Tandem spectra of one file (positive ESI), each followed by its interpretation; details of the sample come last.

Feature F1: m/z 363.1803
157.101 (23, C12H13+), 197.097 (21, C14H13O+ (loss of C6H14O5)), 199.113 (21, C14H15O+ (loss of C6H12O5)), 201.091 (23, C13H13O2+ (loss of C7H14O4)), 215.107 (30, C14H15O2+ (loss of C6H12O4)), 225.091 (21), 225.127 (21, C16H17O+ (loss of C4H10O5)), 229.122 (26, C15H17O2+ (loss of C5H10O4)), 243.101 (35), 243.138 (27, C16H19O2+ (loss of C4H8O4)), 257.116 (34), 257.152 (27), 271.133 (24, C17H19O3+ (loss of C3H8O3)), 285.112 (30), 285.148 (32), 303.122 (43), 303.159 (30, C18H23O4+ (loss of C2H4O2)), 317.175 (23, C19H25O4+ (loss of CH2O2)), 331.117 (30), 331.155 (26, C19H23O5+ (loss of CH4O)), 345.170 (24, C20H25O5+ (loss of H2O)), 363.180 (100, precursor)
ID: Ion C20H27O6+, likely [M+H]+ of C20H26O6; structure open. Confidence 0.83. RT = 434 s

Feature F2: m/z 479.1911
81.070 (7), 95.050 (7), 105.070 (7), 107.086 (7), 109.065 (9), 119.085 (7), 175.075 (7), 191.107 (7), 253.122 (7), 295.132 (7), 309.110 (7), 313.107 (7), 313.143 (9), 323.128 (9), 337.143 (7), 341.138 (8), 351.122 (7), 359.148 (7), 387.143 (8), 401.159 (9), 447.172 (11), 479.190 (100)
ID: Best ion formula, uncertain: C24H31O10+. RT = 420 s

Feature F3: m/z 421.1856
213.091 (13, C14H13O2+), 227.107 (13, C15H15O2+ (loss of C7H14O6)), 229.123 (12, C15H17O2+ (loss of C7H12O6)), 241.122 (15), 255.138 (14, C17H19O2+ (loss of C5H10O6)), 269.117 (13, C17H17O3+ (loss of C5H12O5)), 283.097 (11), 283.133 (21), 297.112 (12), 297.148 (12), 301.143 (12), 315.159 (14), 325.143 (15), 329.139 (19, C19H21O5+ (loss of C3H8O3)), 343.154 (20, C20H23O5+ (loss of C2H6O3)), 361.123 (12), 361.167 (13), 371.149 (14, C21H23O6+ (loss of CH6O2)), 389.113 (11), 389.163 (18), 403.174 (15), 421.186 (100, precursor)
ID: Ion C22H29O8+, likely [M+H]+ of C22H28O8; structure open. Confidence 0.85. RT = 433 s

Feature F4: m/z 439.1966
95.050 (71, C6H7O+), 135.081 (66, C9H11O+), 217.085 (70), 227.107 (73, C15H15O2+), 231.100 (79), 255.101 (71), 269.117 (77), 273.112 (74, C16H17O4+ (loss of C6H14O5)), 283.132 (78), 287.091 (75), 287.128 (66), 301.107 (72), 301.143 (80), 315.123 (89), 315.159 (67, C19H23O4+ (loss of C3H8O5)), 329.139 (100, C19H21O5+ (loss of C3H10O4)), 343.154 (66, C20H23O5+ (loss of C2H8O4)), 347.149 (68, C19H23O6+ (loss of C3H8O3)), 361.124 (89), 361.165 (86, C20H25O6+ (loss of C2H6O3)), 389.163 (83), 407.122 (78)
ID: Ion C22H31O9+, likely [M+H]+ of C22H30O9; structure open. This scan alone may not settle the call. Confidence 0.77. RT = 427 s

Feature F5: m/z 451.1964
123.081 (15, C8H11O+), 199.112 (15, C14H15O+), 227.107 (15, C15H15O2+), 229.122 (18, C15H17O2+), 239.107 (18, C16H15O2+), 253.123 (18, C17H17O2+ (loss of C6H14O7)), 267.137 (16), 271.097 (15, C16H15O4+ (loss of C7H16O5)), 271.133 (17, C17H19O3+ (loss of C6H12O6)), 285.113 (15, C17H17O4+ (loss of C6H14O5)), 295.133 (18), 299.091 (16), 299.128 (20, C18H19O4+ (loss of C5H12O5)), 313.143 (21), 341.138 (19), 345.134 (16, C19H21O6+ (loss of C4H10O3)), 373.166 (18, C21H25O6+ (loss of C2H6O3)), 401.158 (17), 419.129 (17), 419.173 (17, C22H27O8+ (loss of CH4O)), 433.188 (19, C23H29O8+ (loss of H2O)), 451.200 (100, precursor)
ID: Ion C23H31O9+, likely [M+H]+ of C23H30O9; structure open. Confidence 0.72. RT = 427 s

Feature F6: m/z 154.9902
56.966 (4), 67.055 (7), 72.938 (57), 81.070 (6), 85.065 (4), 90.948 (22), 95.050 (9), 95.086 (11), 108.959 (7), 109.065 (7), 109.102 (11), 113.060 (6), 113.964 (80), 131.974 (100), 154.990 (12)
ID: Reads as inorganic or metal-containing ion. Confidence 0.80. RT = 414 s

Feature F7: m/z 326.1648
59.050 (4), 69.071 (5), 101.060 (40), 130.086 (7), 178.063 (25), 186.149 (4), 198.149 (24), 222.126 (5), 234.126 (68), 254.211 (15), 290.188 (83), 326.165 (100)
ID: Mass differences fit HCl to 290.188. Small ions: 130.086 C6H12NO2+, 101.060 C5H9O2+, 69.071 C5H9+. No confident formula. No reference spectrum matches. RT = 408 s

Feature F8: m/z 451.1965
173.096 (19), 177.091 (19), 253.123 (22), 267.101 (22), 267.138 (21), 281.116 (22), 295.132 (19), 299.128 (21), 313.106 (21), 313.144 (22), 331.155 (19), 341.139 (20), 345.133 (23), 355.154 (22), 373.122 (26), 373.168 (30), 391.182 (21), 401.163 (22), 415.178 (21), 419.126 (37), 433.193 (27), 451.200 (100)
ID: Composition C23H31O9+; not identified further. RT = 404 s

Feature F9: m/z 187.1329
67.055 (12, C5H7+ (loss of C5H12O3)), 95.086 (5, C7H11+ (loss of C3H8O3)), 109.101 (100, C8H13+ (loss of C2H6O3)), 131.086 (8), 137.096 (7, C9H13O+ (loss of CH6O2)), 145.101 (7), 155.106 (4, C9H15O2+ (loss of CH4O)), 159.081 (11), 159.117 (11), 172.088 (4), 173.117 (5, C9H17O3+ (loss of CH2))
ID: Ion C10H19O3+, likely [M+H]+ of C10H18O3; structure open. Confidence 0.89. RT = 434 s

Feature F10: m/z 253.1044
105.070 (7, C8H9+ (loss of C3H9NaO5)), 109.065 (5, C7H9O+ (loss of C4H9NaO4)), 119.086 (7, C9H11+ (loss of C2H7NaO5)), 123.081 (6, C8H11O+ (loss of C3H7NaO4)), 133.065 (5, C9H9O+ (loss of C2H9NaO4)), 133.101 (5, C10H13+ (loss of CH5NaO5)), 135.080 (6, C9H11O+ (loss of C2H7NaO4)), 147.080 (8, C10H11O+ (loss of CH7NaO4)), 149.096 (5, C10H13O+ (loss of CH5NaO4)), 151.076 (8, C9H11O2+ (loss of C2H7NaO3)), 165.091 (7, C10H13O2+ (loss of CH5NaO3)), 175.076 (6, C11H11O2+ (loss of H7NaO3)), 175.112 (6), 179.070 (16, C10H11O3+ (loss of CH7NaO2)), 179.106 (5, C11H15O2+ (loss of H3NaO3)), 193.086 (14, C11H13O3+ (loss of H5NaO2)), 193.122 (7), 195.102 (5, C11H15O3+ (loss of H3NaO2)), 221.080 (6, C10H14NaO4+ (loss of CH4O)), 221.153 (4), 225.111 (14, C10H18NaO4+ (loss of CO)), 253.104 (100, precursor)
ID: Best ion formula, uncertain: C11H18NaO5+. The call may need more than this one scan. Confidence 0.74. RT = 424 s

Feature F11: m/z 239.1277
95.086 (27, C7H11+ (loss of C6H8O4)), 105.034 (80, C7H5O+ (loss of C6H14O3)), 105.070 (28, C8H9+ (loss of C5H10O4)), 107.086 (24, C8H11+ (loss of C5H8O4)), 109.065 (26, C7H9O+ (loss of C6H10O3)), 109.102 (25, C8H13+ (loss of C5H6O4)), 119.086 (48, C9H11+ (loss of C4H8O4)), 123.044 (30, C7H7O2+ (loss of C6H12O2)), 123.081 (30, C8H11O+ (loss of C5H8O3)), 133.101 (48, C10H13+ (loss of C3H6O4)), 137.096 (38, C9H13O+ (loss of C4H6O3)), 151.076 (34, C9H11O2+ (loss of C4H8O2)), 161.096 (51, C11H13O+ (loss of C2H6O3)), 163.075 (77, C10H11O2+ (loss of C3H8O2)), 165.091 (33, C10H13O2+ (loss of C3H6O2)), 179.071 (67, C10H11O3+ (loss of C3H8O)), 179.107 (100, C11H15O2+ (loss of C2H4O2)), 193.122 (38, C12H17O2+ (loss of CH2O2)), 207.101 (70, C12H15O3+ (loss of CH4O)), 211.113 (29), 221.116 (44), 239.128 (74, precursor)
ID: Ion C13H19O4+, likely [M+H]+ of C13H18O4; structure open. Confidence 0.84. RT = 435 s

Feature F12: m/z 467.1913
151.076 (11, C9H11O2+), 185.096 (13, C13H13O+), 189.091 (11, C12H13O2+), 217.086 (12, C13H13O3+), 255.101 (14), 255.138 (11, C17H19O2+), 269.117 (11), 283.133 (12, C18H19O3+ (loss of C5H12O7)), 287.128 (13, C17H19O4+ (loss of C6H12O6)), 297.111 (11), 311.128 (15), 315.123 (14), 329.138 (14), 339.122 (13), 343.153 (11), 357.133 (13), 371.148 (12), 389.160 (20, C21H25O7+ (loss of C2H6O3)), 417.154 (15), 435.169 (17), 449.184 (13), 467.192 (100, precursor)
ID: Best ion formula, uncertain: C23H31O10+. Confidence 0.90. RT = 420 s

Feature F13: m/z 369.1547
107.086 (56, C8H11+), 109.065 (55, C7H9O+), 119.086 (59, C9H11+), 133.102 (55, C10H13+), 147.080 (51, C10H11O+), 159.080 (57, C11H11O+), 161.096 (71, C11H13O+), 173.096 (53, C12H13O+ (loss of C6H12O7)), 187.112 (63, C13H15O+ (loss of C5H10O7)), 189.091 (93, C12H13O2+ (loss of C6H12O6)), 203.070 (57, C12H11O3+ (loss of C6H14O5)), 203.107 (80, C13H15O2+ (loss of C5H10O6)), 213.092 (61), 217.087 (83, C13H13O3+ (loss of C5H12O5)), 231.101 (100, C14H15O3+ (loss of C4H10O5)), 245.116 (56), 249.108 (55), 259.096 (81), 277.107 (75), 291.123 (83, C16H19O5+ (loss of C2H6O3)), 319.118 (59, C17H19O6+ (loss of CH6O2)), 337.128 (89)
ID: Ion C18H25O8+, likely [M+H]+ of C18H24O8; structure open. Confidence 0.84. RT = 434 s

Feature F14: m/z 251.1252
107.086 (8, C8H11+ (loss of C4H9NaO4)), 119.086 (9, C9H11+ (loss of C3H9NaO4)), 121.065 (13, C8H9O+ (loss of C4H11NaO3)), 121.101 (9, C9H13+ (loss of C3H7NaO4)), 131.086 (9, C10H11+ (loss of C2H9NaO4)), 135.081 (11, C9H11O+ (loss of C3H9NaO3)), 145.101 (13, C11H13+ (loss of CH7NaO4)), 149.060 (22, C9H9O2+ (loss of C3H11NaO2)), 149.096 (11, C10H13O+ (loss of C2H7NaO3)), 159.081 (8, C11H11O+ (loss of CH9NaO3)), 163.075 (22, C10H11O2+ (loss of C2H9NaO2)), 163.112 (11, C11H15O+ (loss of CH5NaO3)), 173.096 (14, C12H13O+ (loss of H7NaO3)), 177.055 (9), 177.091 (15, C11H13O2+ (loss of CH7NaO2)), 191.070 (29), 191.106 (28, C12H15O2+ (loss of H5NaO2)), 205.122 (12), 219.065 (11), 219.101 (12, C11H16NaO3+ (loss of CH4O)), 233.116 (11, C12H18NaO3+ (loss of H2O)), 251.126 (100, precursor)
ID: Best ion formula, uncertain: C12H20NaO4+. Confidence 0.58. RT = 403 s

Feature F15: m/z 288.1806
101.024 (8, C4H5O3+ (loss of C10H21NO2)), 104.071 (5), 111.044 (7, C6H7O2+ (loss of C8H19NO3)), 121.101 (31, C9H13+ (loss of C5H13NO5)), 135.081 (5, C9H11O+ (loss of C5H15NO4)), 137.060 (5, C8H9O2+ (loss of C6H17NO3)), 157.086 (4, C8H13O3+ (loss of C6H13NO2)), 157.101 (5, C12H13+ (loss of C2H13NO5)), 175.112 (15, C12H15O+ (loss of C2H11NO4)), 193.122 (19, C12H17O2+ (loss of C2H9NO3)), 203.107 (26, C13H15O2+ (loss of CH11NO3)), 211.133 (8, C12H19O3+ (loss of C2H7NO2)), 215.066 (9), 221.117 (23, C13H17O3+ (loss of CH9NO2)), 223.092 (8), 228.109 (6), 233.077 (27), 235.093 (6), 239.128 (82, C13H19O4+ (loss of CH7NO)), 253.143 (7), 256.097 (6), 265.103 (100)
ID: Ion C14H26NO5+, likely [M+NH4]+ of C14H22O5; structure open. Confidence 0.97. RT = 418 s

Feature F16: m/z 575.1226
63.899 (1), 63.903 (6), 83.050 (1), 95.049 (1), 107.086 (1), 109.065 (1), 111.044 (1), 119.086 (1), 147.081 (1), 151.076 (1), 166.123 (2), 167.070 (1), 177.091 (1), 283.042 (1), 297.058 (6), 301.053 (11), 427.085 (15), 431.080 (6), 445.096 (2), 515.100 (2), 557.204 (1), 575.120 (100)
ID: Small ions: 166.123 C10H16NO+, 147.081 C10H11O+, 119.086 C9H11+, 111.044 C6H7O2+, 109.065 C7H9O+, 107.086 C8H11+, 95.049 C6H7O+, 83.050 C5H7O+. No confident formula. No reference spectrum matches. RT = 413 s

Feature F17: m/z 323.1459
107.086 (7, C8H11+), 109.065 (11, C7H9O+), 123.081 (7, C8H11O+), 157.101 (8, C12H13+ (loss of C3H11NaO6)), 161.096 (7, C11H13O+ (loss of C4H11NaO5)), 175.112 (8, C12H15O+ (loss of C3H9NaO5)), 189.091 (9, C12H13O2+ (loss of C3H11NaO4)), 197.012 (11), 199.112 (7, C14H15O+ (loss of CH9NaO5)), 203.071 (7, C12H11O3+ (loss of C3H13NaO3)), 203.107 (14, C13H15O2+ (loss of C2H9NaO4)), 215.022 (10), 217.087 (8, C13H13O3+ (loss of C2H11NaO3)), 217.122 (13, C14H17O2+ (loss of CH7NaO4)), 227.106 (8, C15H15O2+ (loss of H9NaO4)), 231.102 (12, C14H15O3+ (loss of CH9NaO3)), 245.117 (14), 263.127 (10, C13H20NaO4+ (loss of C2H4O2)), 273.112 (9), 291.123 (10), 305.148 (20), 323.147 (100, precursor)
ID: Ion C15H24NaO6+, likely [M+Na]+ of C15H24O6; structure open. This ion alone may not settle the call. Confidence 0.87. RT = 436 s

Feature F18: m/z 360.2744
60.045 (100, C2H6NO+), 99.081 (5, C6H11O+), 109.101 (5, C8H13+), 142.123 (7, C8H16NO+), 155.107 (5, C9H15O2+), 160.133 (15, C8H18NO2+), 173.117 (20, C9H17O3+ (loss of C10H21NO2)), 187.133 (18, C10H19O3+ (loss of C9H19NO2)), 246.170 (6, C12H24NO4+ (loss of C7H14O)), 360.274 (21, precursor)
ID: Ion C19H38NO5+, likely [M+H]+ of C19H37NO5; structure open. Confidence 0.86. RT = 435 s

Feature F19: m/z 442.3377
57.034 (6, C3H5O+), 59.050 (100, C3H7O+), 117.091 (45, C6H13O2+), 175.133 (15, C9H19O3+), 233.175 (4, C12H25O4+)
ID: [M+NH4]+ of C21H44O8, probably PPG (7), CC(O)COC(C)COC(C)COC(C)COC(C)COC(C)COC(C)CO. Confidence 0.84. RT = 421 s.
Candidates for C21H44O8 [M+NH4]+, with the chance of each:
  PPG (7), CC(O)COC(C)COC(C)COC(C)COC(C)COC(C)COC(C)CO: 84%
  CC(O)COCC(C)OCC(C)OCC(C)OCC(C)OCC(C)OCC(C)O: 3%
  other: 13%

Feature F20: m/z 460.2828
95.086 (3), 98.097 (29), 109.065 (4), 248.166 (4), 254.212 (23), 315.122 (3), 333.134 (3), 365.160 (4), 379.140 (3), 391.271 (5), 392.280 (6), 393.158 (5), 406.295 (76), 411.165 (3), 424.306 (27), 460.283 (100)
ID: Small ions: 109.065 C7H9O+, 98.097 C6H12N+. No confident formula. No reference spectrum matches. RT = 424 s

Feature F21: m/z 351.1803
157.101 (46, C12H13+ (loss of C7H14O6)), 171.117 (39, C13H15+ (loss of C6H12O6)), 185.096 (47, C13H13O+ (loss of C6H14O5)), 187.112 (40, C13H15O+ (loss of C6H12O5)), 189.091 (52, C12H13O2+ (loss of C7H14O4)), 199.112 (41, C14H15O+ (loss of C5H12O5)), 203.107 (52, C13H15O2+ (loss of C6H12O4)), 213.092 (57), 217.086 (48, C13H13O3+ (loss of C6H14O3)), 217.122 (53, C14H17O2+ (loss of C5H10O4)), 227.107 (44), 231.102 (78, C14H15O3+ (loss of C5H12O3)), 245.117 (85), 259.097 (62), 259.132 (42), 273.112 (66, C16H17O4+ (loss of C3H10O2)), 273.148 (61), 291.123 (76, C16H19O5+ (loss of C3H8O)), 301.107 (41), 319.118 (51), 333.170 (40, C19H25O5+ (loss of H2O)), 351.179 (100, precursor)
ID: Ion C19H27O6+, likely [M+H]+ of C19H26O6; structure open. Confidence 0.84. RT = 423 s

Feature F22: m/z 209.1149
79.055 (9, C6H7+ (loss of C4H11NaO3)), 81.070 (9, C6H9+ (loss of C4H9NaO3)), 93.070 (25, C7H9+ (loss of C3H9NaO3)), 95.086 (14, C7H11+ (loss of C3H7NaO3)), 105.070 (9, C8H9+ (loss of C2H9NaO3)), 107.086 (33, C8H11+ (loss of C2H7NaO3)), 109.102 (9, C8H13+ (loss of C2H5NaO3)), 121.065 (21, C8H9O+ (loss of C2H9NaO2)), 121.101 (31, C9H13+ (loss of CH5NaO3)), 131.086 (21, C10H11+ (loss of H7NaO3)), 135.081 (48, C9H11O+ (loss of CH7NaO2)), 135.117 (21, C10H15+ (loss of H3NaO3)), 145.101 (11), 149.060 (22), 149.096 (83, C10H13O+ (loss of H5NaO2)), 149.133 (14), 163.112 (18), 177.091 (32), 181.101 (11), 191.107 (16), 191.143 (12), 209.116 (100, precursor)
ID: Ion C10H18NaO3+, likely [M+Na]+ of C10H18O3; structure open. Confidence 0.74. RT = 426 s

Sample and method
Source given for the study: dissolved organic matter
Acquired on: Q Exactive Plus
Preparation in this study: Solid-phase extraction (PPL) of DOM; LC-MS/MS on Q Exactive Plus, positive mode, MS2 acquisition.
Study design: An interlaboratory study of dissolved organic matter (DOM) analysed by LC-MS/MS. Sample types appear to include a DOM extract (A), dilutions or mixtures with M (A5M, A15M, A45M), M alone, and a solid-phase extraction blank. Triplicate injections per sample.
Material: dissolved organic matter, PPL extract
Dataset: NIOZ data for DOM interlaboratory study
Accession: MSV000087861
